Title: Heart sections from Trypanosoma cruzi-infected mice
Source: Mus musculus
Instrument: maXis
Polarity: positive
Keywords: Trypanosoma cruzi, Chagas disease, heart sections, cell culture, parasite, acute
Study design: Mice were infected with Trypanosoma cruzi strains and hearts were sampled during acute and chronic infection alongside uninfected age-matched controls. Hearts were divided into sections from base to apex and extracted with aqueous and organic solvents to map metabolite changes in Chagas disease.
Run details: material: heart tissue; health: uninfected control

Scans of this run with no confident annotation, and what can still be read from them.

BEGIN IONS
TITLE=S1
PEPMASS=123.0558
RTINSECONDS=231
78.0318 10
80.0499 100 C5H6N+ (HNCO lost)
96.0448 51 C5H6NO+ (HCN lost)
105.0493 6
123.0557 93 C6H7N2O+ precursor
END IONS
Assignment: [M+H]+ of C6H6N2O, probably Nicotinamide, NC(=O)c1cccnc1. Likely class: Pyridines and derivatives. (p = 0.90).
Structure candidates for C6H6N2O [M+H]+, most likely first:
Nicotinamide, NC(=O)c1cccnc1 90%
none of these 10%

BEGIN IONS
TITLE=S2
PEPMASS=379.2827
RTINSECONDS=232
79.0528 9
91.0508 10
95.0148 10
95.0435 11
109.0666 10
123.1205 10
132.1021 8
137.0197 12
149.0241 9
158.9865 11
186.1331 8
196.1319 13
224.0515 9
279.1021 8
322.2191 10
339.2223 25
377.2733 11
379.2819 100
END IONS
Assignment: The ion is C21H40NaO4+. This ion alone may not settle the call.

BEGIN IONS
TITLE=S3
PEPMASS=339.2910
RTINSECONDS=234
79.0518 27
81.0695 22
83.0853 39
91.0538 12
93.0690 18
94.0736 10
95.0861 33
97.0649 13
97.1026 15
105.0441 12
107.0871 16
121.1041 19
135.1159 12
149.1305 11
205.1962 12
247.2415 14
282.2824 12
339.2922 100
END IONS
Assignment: The ion is C21H39O3+. This scan alone may not settle the call.

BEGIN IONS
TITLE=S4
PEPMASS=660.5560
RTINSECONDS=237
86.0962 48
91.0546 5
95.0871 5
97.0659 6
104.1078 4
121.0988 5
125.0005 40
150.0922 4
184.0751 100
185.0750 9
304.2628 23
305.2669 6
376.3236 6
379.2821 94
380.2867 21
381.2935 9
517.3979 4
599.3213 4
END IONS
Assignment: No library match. No formula scored well. Fragments with one fitting formula: 97.0659 C6H9O+, 86.0962 C5H12N+.

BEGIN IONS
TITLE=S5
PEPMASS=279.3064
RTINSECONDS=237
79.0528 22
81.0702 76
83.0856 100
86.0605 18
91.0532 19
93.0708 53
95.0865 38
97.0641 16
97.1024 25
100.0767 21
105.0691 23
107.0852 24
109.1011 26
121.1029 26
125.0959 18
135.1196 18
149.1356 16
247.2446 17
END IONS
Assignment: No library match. No formula scored well. Fragments with one fitting formula: 109.1011 C8H13+, 95.0865 C7H11+, 83.0856 C6H11+, 81.0702 C6H9+.

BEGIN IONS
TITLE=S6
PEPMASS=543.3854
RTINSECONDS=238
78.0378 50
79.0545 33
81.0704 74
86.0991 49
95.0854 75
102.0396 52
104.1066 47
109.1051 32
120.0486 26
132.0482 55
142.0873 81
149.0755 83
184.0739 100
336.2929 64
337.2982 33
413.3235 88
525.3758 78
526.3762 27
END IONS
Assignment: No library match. No formula scored well. Losses from the precursor: H2O to 525.3758. Fragments with one fitting formula: 142.0873 C7H12NO2+, 104.1066 C5H14NO+, 95.0854 C7H11+, 81.0704 C6H9+, 79.0545 C6H7+. Commonly read as 104.1066 (choline), though other structures fit.

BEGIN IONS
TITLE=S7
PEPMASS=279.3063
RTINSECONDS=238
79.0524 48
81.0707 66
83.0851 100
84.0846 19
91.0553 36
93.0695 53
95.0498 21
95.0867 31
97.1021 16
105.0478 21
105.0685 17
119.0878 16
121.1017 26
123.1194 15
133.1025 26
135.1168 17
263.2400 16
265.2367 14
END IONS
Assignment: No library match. No formula scored well. Fragments with one fitting formula: 97.1021 C7H13+, 81.0707 C6H9+.

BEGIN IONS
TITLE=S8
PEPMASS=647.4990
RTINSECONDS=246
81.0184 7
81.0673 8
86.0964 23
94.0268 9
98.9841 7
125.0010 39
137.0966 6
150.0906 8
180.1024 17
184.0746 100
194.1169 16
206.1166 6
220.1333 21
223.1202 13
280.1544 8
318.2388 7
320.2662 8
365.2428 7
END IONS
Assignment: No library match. No formula scored well. Fragments with one fitting formula: 137.0966 C9H13O+, 86.0964 C5H12N+.

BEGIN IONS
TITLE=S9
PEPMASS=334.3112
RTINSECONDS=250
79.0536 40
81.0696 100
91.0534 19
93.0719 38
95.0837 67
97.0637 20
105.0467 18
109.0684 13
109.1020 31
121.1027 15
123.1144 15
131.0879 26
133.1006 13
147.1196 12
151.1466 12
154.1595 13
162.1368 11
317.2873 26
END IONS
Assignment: The ion is C22H40NO+.

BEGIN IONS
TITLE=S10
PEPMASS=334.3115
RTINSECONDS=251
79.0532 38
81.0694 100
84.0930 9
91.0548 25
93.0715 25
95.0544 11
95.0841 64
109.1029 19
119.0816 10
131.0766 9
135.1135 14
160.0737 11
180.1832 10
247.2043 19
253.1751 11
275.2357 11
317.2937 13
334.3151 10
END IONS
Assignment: Tentative composition C22H40NO+.

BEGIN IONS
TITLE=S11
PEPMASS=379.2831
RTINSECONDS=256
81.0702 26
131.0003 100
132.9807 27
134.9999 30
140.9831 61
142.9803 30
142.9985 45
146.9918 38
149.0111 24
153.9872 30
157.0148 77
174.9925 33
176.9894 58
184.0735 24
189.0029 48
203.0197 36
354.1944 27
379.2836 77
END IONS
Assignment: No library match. No formula scored well. Fragments with one fitting formula: 142.9985 C5H3O5+, 81.0702 C6H9+.

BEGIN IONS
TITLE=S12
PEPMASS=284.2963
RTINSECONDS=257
79.0546 16 C6H7+
81.0701 13 C6H9+
83.0477 4
83.0868 11
84.0886 4
86.0605 3 C4H8NO+
88.0759 18 C4H10NO+
91.0557 3
93.0691 10 C7H9+
95.0850 12 C7H11+
97.0649 11 C6H9O+
97.1010 6 C7H13+
105.0450 4
107.0863 5 C8H11+
121.1019 4 C9H13+
135.1186 4
149.1333 5 C11H17+
284.2966 100 C18H38NO+ precursor
END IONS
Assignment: C18H38NO+; most likely C18H37NO as [M+H]+. No structure assigned. (p = 0.90)

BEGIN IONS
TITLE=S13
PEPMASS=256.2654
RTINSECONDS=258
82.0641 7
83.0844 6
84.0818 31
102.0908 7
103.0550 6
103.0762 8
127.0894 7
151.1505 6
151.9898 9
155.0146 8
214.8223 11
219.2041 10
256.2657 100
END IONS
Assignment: The ion is C16H34NO+. This scan alone may not settle the call.

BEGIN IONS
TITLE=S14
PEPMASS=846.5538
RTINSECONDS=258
86.0966 20 C5H12N+
125.0008 14
184.0745 100
185.0773 6
END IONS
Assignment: A weak lead: PC 36:4;O4, C44H80NO12P, [M+H]+. (p = 0.51)

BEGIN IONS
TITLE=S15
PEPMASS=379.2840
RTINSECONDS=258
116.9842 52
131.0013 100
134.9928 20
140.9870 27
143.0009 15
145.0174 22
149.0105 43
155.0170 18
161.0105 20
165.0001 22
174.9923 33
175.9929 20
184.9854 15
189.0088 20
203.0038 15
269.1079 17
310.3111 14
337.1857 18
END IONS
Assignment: Tentative composition C23H39O4+. Much of the strong signal is not assigned to this ion.

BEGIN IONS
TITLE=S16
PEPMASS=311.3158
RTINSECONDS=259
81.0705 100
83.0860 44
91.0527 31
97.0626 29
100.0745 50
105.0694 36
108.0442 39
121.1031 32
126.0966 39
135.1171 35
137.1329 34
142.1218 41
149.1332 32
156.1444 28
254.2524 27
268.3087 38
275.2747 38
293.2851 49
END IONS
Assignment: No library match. No formula scored well. Losses from the precursor: HNCO to 268.3087. Fragments with one fitting formula: 105.0694 C8H9+, 83.0860 C6H11+, 81.0705 C6H9+.

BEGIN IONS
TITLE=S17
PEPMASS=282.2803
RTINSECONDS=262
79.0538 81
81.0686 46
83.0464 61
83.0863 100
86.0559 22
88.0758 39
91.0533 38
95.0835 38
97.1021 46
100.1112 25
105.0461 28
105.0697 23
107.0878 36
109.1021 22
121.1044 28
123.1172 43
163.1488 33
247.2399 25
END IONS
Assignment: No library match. No formula scored well. Fragments with one fitting formula: 123.1172 C9H15+, 109.1021 C8H13+, 97.1021 C7H13+, 88.0758 C4H10NO+, 83.0863 C6H11+, 79.0538 C6H7+.

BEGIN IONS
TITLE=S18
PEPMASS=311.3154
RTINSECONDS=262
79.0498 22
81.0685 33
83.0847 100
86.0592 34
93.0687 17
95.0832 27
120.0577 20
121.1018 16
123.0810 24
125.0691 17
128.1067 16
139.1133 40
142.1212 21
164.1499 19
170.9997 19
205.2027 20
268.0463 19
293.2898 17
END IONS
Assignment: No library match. No formula scored well. Fragments with one fitting formula: 86.0592 C4H8NO+, 83.0847 C6H11+.

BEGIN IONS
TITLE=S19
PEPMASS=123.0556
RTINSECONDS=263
78.0333 9 C5H4N+ (CH3NO lost)
79.0552 5
80.0488 81 C5H6N+ (HNCO lost)
95.8944 5
96.0433 28
106.0277 12
119.9580 4
123.0558 100 C6H7N2O+ precursor
END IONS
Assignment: [M+H]+ of C6H6N2O, probably Nicotinamide, NC(=O)c1cccnc1. (p = 0.89).
Structure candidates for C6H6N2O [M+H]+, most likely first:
Nicotinamide, NC(=O)c1cccnc1 89%
none of these 11%

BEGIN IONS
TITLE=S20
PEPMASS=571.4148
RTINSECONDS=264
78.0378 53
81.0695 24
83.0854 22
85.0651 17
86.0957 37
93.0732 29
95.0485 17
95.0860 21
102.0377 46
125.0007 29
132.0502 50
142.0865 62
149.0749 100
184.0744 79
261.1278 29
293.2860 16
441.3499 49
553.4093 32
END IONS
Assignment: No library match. No formula scored well. Fragments with one fitting formula: 95.0860 C7H11+, 86.0957 C5H12N+, 83.0854 C6H11+, 81.0695 C6H9+.

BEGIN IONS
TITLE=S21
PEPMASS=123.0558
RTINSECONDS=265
78.0357 16
80.0496 54 C5H6N+ (HNCO lost)
80.9315 2
96.0451 19 C5H6NO+ (HCN lost)
106.0326 3
116.9721 2
123.0568 100 C6H7N2O+ precursor
END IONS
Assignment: [M+H]+ of C6H6N2O, probably Nicotinamide, NC(=O)c1cccnc1. (p = 0.90).
Structure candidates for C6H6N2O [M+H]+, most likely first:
Nicotinamide, NC(=O)c1cccnc1 90%
none of these 10%

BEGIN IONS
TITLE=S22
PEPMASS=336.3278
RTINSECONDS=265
79.0532 38
81.0697 100 C6H9+
83.0854 25 C6H11+
86.0604 11 C4H8NO+
91.0534 32
93.0687 28
95.0856 56 C7H11+
105.0681 19
119.0844 14
121.1014 12 C9H13+
122.0704 11
123.1171 12 C9H15+
128.1078 13 C7H14NO+
133.1012 25 C10H13+
135.1168 15 C10H15+
140.9819 10
165.1254 11
207.2106 14 C15H27+
END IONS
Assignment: Tentative composition C22H42NO+. (p = 0.53)

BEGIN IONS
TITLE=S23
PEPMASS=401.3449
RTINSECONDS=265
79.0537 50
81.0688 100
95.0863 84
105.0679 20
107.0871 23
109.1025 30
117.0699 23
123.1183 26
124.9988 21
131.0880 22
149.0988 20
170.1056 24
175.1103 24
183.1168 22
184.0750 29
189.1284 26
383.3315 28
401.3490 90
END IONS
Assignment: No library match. No formula scored well. Fragments with one fitting formula: 117.0699 C9H9+, 95.0863 C7H11+, 79.0537 C6H7+.

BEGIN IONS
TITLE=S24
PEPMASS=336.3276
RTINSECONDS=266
79.0548 25 C6H7+
81.0700 100 C6H9+
83.0474 8
83.0857 44 C6H11+
91.0539 16 C7H7+
93.0697 27 C7H9+
95.0858 50 C7H11+
105.0700 24 C8H9+
107.0843 7
109.1005 15 C8H13+
114.0913 13 C6H12NO+
119.0851 15 C9H11+
128.1104 8
133.1018 10 C10H13+
135.1191 7
301.2871 15
319.3024 20
336.3285 30 C22H42NO+ precursor
END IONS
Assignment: Tentative composition C22H42NO+. (p = 0.79)

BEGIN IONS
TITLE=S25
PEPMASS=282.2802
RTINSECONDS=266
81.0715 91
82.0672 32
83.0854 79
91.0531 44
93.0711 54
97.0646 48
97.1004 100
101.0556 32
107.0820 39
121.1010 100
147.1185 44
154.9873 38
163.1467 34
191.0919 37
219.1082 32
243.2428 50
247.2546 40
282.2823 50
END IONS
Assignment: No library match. No formula scored well. Fragments with one fitting formula: 97.1004 C7H13+, 83.0854 C6H11+.
